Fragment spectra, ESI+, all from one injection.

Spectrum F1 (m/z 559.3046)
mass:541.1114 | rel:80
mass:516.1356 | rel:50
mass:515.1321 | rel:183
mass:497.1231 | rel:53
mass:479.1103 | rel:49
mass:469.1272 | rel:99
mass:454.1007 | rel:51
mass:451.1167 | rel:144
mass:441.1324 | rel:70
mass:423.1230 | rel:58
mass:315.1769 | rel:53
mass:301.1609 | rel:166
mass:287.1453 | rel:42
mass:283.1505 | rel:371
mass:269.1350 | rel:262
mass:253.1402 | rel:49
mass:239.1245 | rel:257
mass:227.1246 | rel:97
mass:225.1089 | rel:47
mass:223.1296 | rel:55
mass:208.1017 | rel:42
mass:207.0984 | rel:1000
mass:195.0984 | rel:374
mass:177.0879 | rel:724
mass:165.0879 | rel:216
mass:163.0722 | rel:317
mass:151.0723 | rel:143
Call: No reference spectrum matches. Ranked ion formulas (unconfirmed): C30H48NaO6S+ 0.10. Retention 3.9 min.

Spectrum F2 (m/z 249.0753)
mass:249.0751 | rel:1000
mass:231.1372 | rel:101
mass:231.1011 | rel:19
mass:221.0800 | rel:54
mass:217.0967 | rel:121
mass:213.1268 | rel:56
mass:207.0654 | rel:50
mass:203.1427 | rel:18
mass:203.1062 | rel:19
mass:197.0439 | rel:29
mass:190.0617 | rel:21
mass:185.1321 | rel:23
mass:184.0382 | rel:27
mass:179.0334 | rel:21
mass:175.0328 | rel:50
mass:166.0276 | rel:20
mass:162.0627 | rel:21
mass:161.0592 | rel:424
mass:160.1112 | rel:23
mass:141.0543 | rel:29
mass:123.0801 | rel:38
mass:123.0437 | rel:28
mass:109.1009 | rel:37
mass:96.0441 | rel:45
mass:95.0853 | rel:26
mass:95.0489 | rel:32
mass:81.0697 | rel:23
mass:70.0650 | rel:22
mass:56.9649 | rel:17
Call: Tentative composition C13H13O5+. This scan alone may not settle the call. Retention 3.9 min.
Peak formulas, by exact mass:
- 81.0697 C6H9+
- 95.0489 C6H7O+
- 123.0437 C7H7O2+
- 141.0543 C7H9O3+
- 161.0592 C10H9O2+ (C3H4O3 lost)
- 179.0334 C9H7O4+ (C4H6O lost)
- 197.0439 C9H9O5+ (C4H4 lost)
- 207.0654 C11H11O4+ (C2H2O lost)
- 221.0800 C12H13O4+ (CO lost)
- 249.0751 C13H13O5+ (precursor)

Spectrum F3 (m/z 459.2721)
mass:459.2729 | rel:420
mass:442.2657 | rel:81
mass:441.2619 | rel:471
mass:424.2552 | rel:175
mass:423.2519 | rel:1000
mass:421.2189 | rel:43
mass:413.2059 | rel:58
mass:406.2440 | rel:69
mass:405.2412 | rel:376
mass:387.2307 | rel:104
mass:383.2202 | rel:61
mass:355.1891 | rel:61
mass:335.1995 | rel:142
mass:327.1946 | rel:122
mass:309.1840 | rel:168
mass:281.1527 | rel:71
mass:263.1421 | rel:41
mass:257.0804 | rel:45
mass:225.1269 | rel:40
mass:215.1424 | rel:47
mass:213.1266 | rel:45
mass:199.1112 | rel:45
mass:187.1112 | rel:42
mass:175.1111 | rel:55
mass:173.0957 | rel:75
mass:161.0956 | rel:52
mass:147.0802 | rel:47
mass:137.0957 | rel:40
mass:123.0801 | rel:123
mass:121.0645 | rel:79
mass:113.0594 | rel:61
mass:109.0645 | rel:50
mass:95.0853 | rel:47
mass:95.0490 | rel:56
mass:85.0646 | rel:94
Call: C27H39O6+; most likely C27H38O6 as [M+H]+. No structure assigned. Class: Steroids and steroid derivatives. Retention 3.9 min.
Peak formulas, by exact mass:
- 85.0646 C5H9O+
- 95.0490 C6H7O+
- 95.0853 C7H11+
- 109.0645 C7H9O+
- 113.0594 C6H9O2+
- 121.0645 C8H9O+
- 123.0801 C8H11O+
- 137.0957 C9H13O+
- 147.0802 C10H11O+
- 161.0956 C11H13O+
- 173.0957 C12H13O+
- 175.1111 C12H15O+
- 187.1112 C13H15O+
- 199.1112 C14H15O+
- 213.1266 C15H17O+
- 215.1424 C15H19O+
- 225.1269 C16H17O+
- 257.0804 C15H13O4+
- 281.1527 C19H21O2+
- 309.1840 C21H25O2+
- 327.1946 C21H27O3+
- 355.1891 C22H27O4+
- 383.2202 C24H31O4+ (C3H8O2 lost)
- 387.2307 C27H31O2+ (H8O4 lost)
- 405.2412 C27H33O3+ (3 H2O lost)
- 423.2519 C27H35O4+ (2 H2O lost)
- 441.2619 C27H37O5+ (H2O lost)
- 459.2729 C27H39O6+ (precursor)

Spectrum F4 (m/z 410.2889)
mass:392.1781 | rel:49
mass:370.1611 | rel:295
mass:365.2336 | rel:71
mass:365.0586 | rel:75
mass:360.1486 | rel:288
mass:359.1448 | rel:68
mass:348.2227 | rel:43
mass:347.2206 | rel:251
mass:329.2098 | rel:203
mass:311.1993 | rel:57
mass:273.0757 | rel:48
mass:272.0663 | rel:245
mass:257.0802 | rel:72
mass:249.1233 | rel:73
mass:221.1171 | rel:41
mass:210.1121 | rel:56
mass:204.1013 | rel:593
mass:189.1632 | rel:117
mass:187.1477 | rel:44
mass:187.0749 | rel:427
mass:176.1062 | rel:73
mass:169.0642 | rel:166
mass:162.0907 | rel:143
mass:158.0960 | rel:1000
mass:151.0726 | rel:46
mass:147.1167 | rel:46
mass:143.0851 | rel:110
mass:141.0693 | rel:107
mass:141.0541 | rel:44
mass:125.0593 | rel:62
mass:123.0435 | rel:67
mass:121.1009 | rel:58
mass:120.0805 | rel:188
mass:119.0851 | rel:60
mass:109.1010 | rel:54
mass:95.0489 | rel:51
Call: Tentative composition C23H40NO5+. Retention 3.9 min.
Peak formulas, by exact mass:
- 95.0489 C6H7O+
- 109.1010 C8H13+
- 119.0851 C9H11+
- 121.1009 C9H13+
- 123.0435 C7H7O2+
- 125.0593 C7H9O2+
- 141.0541 C7H9O3+
- 141.0693 C11H9+
- 143.0851 C11H11+
- 147.1167 C11H15+
- 158.0960 C11H12N+
- 162.0907 C10H12NO+
- 169.0642 C12H9O+
- 176.1062 C11H14NO+
- 187.0749 C12H11O2+
- 187.1477 C14H19+
- 189.1632 C14H21+
- 204.1013 C12H14NO2+
- 210.1121 C11H16NO3+
- 221.1171 C13H17O3+
- 311.1993 C21H27O2+ (C2H13NO3 lost)
- 329.2098 C21H29O3+ (C2H11NO2 lost)
- 347.2206 C21H31O4+ (C2H9NO lost)

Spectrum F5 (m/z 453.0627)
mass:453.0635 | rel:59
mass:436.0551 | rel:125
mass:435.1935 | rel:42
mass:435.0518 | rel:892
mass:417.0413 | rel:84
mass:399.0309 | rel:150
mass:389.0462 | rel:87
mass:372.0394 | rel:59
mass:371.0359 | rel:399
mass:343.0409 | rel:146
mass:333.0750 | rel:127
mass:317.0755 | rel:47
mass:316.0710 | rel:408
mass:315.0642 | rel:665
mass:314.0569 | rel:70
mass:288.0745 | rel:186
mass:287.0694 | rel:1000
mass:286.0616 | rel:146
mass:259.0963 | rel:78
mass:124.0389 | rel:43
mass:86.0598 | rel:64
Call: C23H17O8S+; most likely C23H16O8S as [M+H]+. No structure assigned. Retention 3.9 min.
Peak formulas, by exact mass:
- 286.0616 C19H10O3+•
- 287.0694 C19H11O3+
- 315.0642 C20H11O4+
- 316.0710 C20H12O4+•
- 333.0750 C20H13O5+
- 343.0409 C21H11O3S+
- 389.0462 C22H13O5S+ (CH2O2 + H2O lost)
- 417.0413 C23H13O6S+ (2 H2O lost)
- 435.0518 C23H15O7S+ (H2O lost)
- 453.0635 C23H17O8S+ (precursor)

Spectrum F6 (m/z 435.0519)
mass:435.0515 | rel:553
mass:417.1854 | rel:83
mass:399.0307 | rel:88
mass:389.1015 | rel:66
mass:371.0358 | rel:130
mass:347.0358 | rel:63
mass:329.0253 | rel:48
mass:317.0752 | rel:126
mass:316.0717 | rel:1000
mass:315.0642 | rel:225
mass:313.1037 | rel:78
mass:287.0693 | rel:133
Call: Tentative composition C23H15O7S+. This ion alone may not settle the call. Retention 3.9 min.
Peak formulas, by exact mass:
- 287.0693 C19H11O3+
- 315.0642 C20H11O4+
- 316.0717 C20H12O4+•
- 347.0358 C20H11O4S+ (C3H4O3 lost)
- 435.0515 C23H15O7S+ (precursor)

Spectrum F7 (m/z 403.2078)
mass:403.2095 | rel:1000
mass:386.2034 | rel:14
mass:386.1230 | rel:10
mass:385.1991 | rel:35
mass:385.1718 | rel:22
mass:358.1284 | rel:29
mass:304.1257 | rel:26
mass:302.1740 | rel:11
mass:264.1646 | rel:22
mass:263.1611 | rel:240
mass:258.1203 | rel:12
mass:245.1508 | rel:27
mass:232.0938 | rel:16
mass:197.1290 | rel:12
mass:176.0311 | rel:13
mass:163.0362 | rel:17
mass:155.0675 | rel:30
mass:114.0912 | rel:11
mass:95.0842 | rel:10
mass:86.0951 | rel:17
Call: C21H32NaO6+; most likely C21H32O6 as [M+Na]+. No structure assigned. Retention 3.9 min.
Peak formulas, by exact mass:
- 155.0675 C6H12NaO3+
- 163.0362 C7H8NaO3+
- 245.1508 C14H22NaO2+
- 263.1611 C14H24NaO3+
- 385.1991 C21H30NaO5+ (H2O lost)
- 403.2095 C21H32NaO6+ (precursor)

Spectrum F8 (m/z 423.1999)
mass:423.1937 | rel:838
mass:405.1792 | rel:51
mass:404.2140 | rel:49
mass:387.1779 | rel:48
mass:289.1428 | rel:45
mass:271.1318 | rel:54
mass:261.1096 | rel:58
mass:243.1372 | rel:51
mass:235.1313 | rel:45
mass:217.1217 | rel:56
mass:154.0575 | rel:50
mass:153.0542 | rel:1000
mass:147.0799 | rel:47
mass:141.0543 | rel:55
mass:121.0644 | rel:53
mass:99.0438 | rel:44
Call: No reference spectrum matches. Ranked ion formulas (unconfirmed): C22H31O8+ 0.72. The first would be C22H30O8 as [M+H]+. Under C22H31O8+: fragments: 387.1779 C22H27O6+, 289.1428 C17H21O4+, 271.1318 C17H19O3+, 243.1372 C16H19O2+, 235.1313 C14H19O3+, 217.1217 C14H17O2+, 153.0542 C8H9O3+, 147.0799 C10H11O+, 141.0543 C7H9O3+, 121.0644 C8H9O+, 99.0438 C5H7O2+. Retention 3.9 min.

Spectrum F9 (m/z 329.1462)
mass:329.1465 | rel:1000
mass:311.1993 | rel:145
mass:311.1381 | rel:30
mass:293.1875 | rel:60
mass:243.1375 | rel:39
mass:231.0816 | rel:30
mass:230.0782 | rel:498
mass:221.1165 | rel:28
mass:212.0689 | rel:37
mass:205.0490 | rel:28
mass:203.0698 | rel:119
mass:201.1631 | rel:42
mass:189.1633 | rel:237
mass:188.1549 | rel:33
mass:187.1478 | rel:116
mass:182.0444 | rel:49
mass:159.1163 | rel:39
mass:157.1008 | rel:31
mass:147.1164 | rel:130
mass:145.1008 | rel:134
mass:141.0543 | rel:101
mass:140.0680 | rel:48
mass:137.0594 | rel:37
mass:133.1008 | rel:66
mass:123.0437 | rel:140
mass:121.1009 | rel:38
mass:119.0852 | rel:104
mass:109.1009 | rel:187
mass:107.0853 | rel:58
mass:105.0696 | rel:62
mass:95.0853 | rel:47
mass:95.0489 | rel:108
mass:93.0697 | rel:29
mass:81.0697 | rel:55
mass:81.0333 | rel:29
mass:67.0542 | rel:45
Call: Likely acetyl-phenylalanylvaline, CC(=O)NC(Cc1ccccc1)C(=O)NC(C(=O)O)C(C)C or a close isomer (C16H22N2O4, [M+Na]+). Class: Carboxylic acids and derivatives. Retention 3.9 min.
Possible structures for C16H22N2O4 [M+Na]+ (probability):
- acetyl-phenylalanylvaline, CC(=O)NC(Cc1ccccc1)C(=O)NC(C(=O)O)C(C)C (27%)
- something else (73%)
Peak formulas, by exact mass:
- 67.0542 C5H7+
- 81.0333 C5H5O+
- 81.0697 C6H9+
- 93.0697 C7H9+
- 95.0489 C6H7O+
- 95.0853 C7H11+
- 105.0696 C8H9+
- 107.0853 C8H11+
- 109.1009 C8H13+
- 119.0852 C9H11+
- 121.1009 C9H13+
- 123.0437 C7H7O2+
- 133.1008 C10H13+
- 137.0594 C8H9O2+
- 140.0680 C5H11NNaO2+
- 141.0543 C7H9O3+
- 145.1008 C11H13+
- 147.1164 C11H15+
- 157.1008 C12H13+
- 159.1163 C12H15+
- 182.0444 C8H8NO4+
- 187.1478 C14H19+
- 189.1633 C14H21+
- 201.1631 C15H21+
- 203.0698 C12H11O3+
- 205.0490 C11H9O4+
- 221.1165 C13H17O3+
- 230.0782 C11H13NNaO3+ (C5H9NO lost)
- 243.1375 C16H19O2+ (H3N2NaO2 lost)
- 329.1465 C16H22N2NaO4+ (precursor)

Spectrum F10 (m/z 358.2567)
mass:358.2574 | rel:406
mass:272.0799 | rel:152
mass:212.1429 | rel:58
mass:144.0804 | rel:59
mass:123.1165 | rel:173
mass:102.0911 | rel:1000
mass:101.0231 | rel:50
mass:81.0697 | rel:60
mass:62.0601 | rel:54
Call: Tentative composition C19H36NO5+. This scan alone may not settle the call. Retention 3.9 min.
Peak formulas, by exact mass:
- 62.0601 C2H8NO+
- 81.0697 C6H9+
- 101.0231 C4H5O3+
- 102.0911 C5H12NO+
- 123.1165 C9H15+
- 144.0804 C10H10N+
- 358.2574 C19H36NO5+ (precursor)

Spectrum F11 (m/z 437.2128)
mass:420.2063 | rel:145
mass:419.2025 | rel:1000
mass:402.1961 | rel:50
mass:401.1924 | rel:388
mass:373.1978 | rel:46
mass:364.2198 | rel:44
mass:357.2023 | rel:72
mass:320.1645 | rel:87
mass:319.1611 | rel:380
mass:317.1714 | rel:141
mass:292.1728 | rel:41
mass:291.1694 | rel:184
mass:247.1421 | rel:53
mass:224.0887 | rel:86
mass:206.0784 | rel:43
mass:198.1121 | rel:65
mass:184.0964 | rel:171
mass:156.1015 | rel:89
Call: C21H34NaO8+; most likely C21H34O8 as [M+Na]+. No structure assigned. This scan alone may not settle the call. Retention 3.9 min.
Peak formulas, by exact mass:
- 317.1714 C17H26NaO4+
- 357.2023 C20H30NaO4+ (CH4O4 lost)
- 373.1978 C20H30NaO5+ (CH2O2 + H2O lost)
- 419.2025 C21H32NaO7+ (H2O lost)

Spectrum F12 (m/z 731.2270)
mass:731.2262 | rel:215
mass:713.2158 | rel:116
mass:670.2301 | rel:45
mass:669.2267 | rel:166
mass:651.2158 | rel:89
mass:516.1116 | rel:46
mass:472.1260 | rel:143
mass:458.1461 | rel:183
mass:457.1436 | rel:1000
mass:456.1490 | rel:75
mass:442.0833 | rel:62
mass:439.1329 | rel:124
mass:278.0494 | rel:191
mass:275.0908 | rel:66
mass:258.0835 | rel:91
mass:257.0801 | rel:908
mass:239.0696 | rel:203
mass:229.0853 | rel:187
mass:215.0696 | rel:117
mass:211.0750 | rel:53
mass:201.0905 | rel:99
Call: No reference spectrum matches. Ranked ion formulas (unconfirmed): C34H39N2O16+ 0.73. Under C34H39N2O16+: assigned ions: 713.2158 C34H37N2O15+, 669.2267 C33H37N2O13+, 651.2158 C33H35N2O12+, 516.1116 C24H22NO12+, 456.1490 C20H26NO11+, 442.0833 C14H20NO15+, 439.1329 C19H23N2O10+, 278.0494 C9H12NO9+, 275.0908 C15H15O5+, 257.0801 C15H13O4+, 239.0696 C15H11O3+, 229.0853 C14H13O3+, 215.0696 C13H11O3+, 211.0750 C14H11O2+, 201.0905 C13H13O2+. Neutral losses: H2O to 713.2158. Retention 3.9 min.

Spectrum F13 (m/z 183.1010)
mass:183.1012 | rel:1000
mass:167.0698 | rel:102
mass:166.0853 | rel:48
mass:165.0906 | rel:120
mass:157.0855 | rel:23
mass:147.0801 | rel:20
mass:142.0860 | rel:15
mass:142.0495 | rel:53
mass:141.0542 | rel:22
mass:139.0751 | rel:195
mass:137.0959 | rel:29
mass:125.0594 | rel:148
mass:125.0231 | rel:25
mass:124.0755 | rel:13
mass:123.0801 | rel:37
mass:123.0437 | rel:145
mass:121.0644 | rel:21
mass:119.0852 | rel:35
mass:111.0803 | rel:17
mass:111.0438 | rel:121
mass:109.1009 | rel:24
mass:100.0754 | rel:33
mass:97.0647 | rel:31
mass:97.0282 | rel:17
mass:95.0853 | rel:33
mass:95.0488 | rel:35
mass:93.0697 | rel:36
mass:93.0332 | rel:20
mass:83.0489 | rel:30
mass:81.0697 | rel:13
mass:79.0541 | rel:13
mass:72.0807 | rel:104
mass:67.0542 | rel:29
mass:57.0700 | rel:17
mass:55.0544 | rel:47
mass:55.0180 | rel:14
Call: C10H15O3+; most likely C10H14O3 as [M+H]+. No structure assigned. Retention 3.9 min.
Peak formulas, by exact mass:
- 55.0180 C3H3O+
- 55.0544 C4H7+
- 57.0700 C4H9+
- 67.0542 C5H7+
- 79.0541 C6H7+
- 81.0697 C6H9+
- 83.0489 C5H7O+
- 93.0332 C6H5O+ (C4H10O2 lost)
- 93.0697 C7H9+ (C3H6O3 lost)
- 95.0488 C6H7O+ (C4H8O2 lost)
- 95.0853 C7H11+ (C3H4O3 lost)
- 97.0282 C5H5O2+ (C5H10O lost)
- 97.0647 C6H9O+ (C4H6O2 lost)
- 109.1009 C8H13+ (C2H2O3 lost)
- 111.0438 C6H7O2+ (C4H8O lost)
- 111.0803 C7H11O+ (C3H4O2 lost)
- 119.0852 C9H11+ (CH2O2 + H2O lost)
- 121.0644 C8H9O+ (C2H6O2 lost)
- 123.0437 C7H7O2+ (C3H8O lost)
- 123.0801 C8H11O+ (C2H4O2 lost)
- 125.0231 C6H5O3+ (C4H10 lost)
- 125.0594 C7H9O2+ (C3H6O lost)
- 137.0959 C9H13O+ (CH2O2 lost)
- 139.0751 C8H11O2+ (C2H4O lost)
- 141.0542 C7H9O3+ (C3H6 lost)
- 147.0801 C10H11O+ (2 H2O lost)
- 157.0855 C8H13O3+ (C2H2 lost)
- 165.0906 C10H13O2+ (H2O lost)
- 167.0698 C9H11O3+ (CH4 lost)
- 183.1012 C10H15O3+ (precursor)

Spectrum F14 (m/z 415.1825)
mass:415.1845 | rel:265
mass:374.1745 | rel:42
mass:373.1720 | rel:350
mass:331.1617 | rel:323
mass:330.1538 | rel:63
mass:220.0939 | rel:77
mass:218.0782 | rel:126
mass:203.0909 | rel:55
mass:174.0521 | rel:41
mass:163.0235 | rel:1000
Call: Tentative composition C20H28N2NaO6+. This ion alone may not settle the call. Retention 3.9 min.
Peak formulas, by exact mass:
- 163.0235 C5H7O6+
- 174.0521 C8H9NNaO2+
- 203.0909 C9H15O5+
- 218.0782 C10H13NNaO3+
- 220.0939 C10H15NNaO3+
- 331.1617 C16H24N2NaO4+ (C4H4O2 lost)
- 373.1720 C18H26N2NaO5+ (C2H2O lost)
- 415.1845 C20H28N2NaO6+ (precursor)

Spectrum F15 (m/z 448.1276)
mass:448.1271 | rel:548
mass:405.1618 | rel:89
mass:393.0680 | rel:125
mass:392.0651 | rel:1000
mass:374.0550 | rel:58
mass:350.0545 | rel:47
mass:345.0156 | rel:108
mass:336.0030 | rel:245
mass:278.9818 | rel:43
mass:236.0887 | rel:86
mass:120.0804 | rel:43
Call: Reads as metal adduct ion. Retention 3.9 min.

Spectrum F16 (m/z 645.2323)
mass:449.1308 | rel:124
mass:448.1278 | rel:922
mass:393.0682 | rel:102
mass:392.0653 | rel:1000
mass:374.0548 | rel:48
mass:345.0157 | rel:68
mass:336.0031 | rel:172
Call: Tentative composition C33H39O13+. The selected precursor is its M+2 isotope peak. Retention 4.0 min.

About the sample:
Instrument: Q Exactive
Method: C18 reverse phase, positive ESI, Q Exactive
Run type: pooled QC
Dataset: Chemical and Genetic Fungal Diversity
Tags: LCMS, ALTERNARIA
Repository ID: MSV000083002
